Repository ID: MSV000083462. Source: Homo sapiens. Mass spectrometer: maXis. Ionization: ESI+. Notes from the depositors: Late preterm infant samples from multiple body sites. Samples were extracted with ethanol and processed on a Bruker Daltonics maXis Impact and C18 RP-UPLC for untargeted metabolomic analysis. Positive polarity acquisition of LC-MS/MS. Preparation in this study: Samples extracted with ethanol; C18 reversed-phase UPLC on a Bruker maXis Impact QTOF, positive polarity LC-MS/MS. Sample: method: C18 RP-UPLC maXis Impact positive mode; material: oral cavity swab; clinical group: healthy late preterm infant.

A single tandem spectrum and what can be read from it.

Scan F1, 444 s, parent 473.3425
89.0611 (2), 117.0924 (1, C6H13O2+), 133.0870 (1), 177.1127 (1), 233.0706 (1), 251.0796 (1), 277.0930 (1), 318.2054 (1), 450.2848 (1), 473.3446 (100, C24H50NaO7+ precursor)
Call: Tentative composition C24H50NaO7+. Confidence 0.63.
Ranked candidates for C24H50O7 [M+Na]+: Hexaethylene glycol monododecyl ether, CCCCCCCCCCCCOCCOCCOCCOCCOCCOCCO, p=0.40 | other, p=0.60
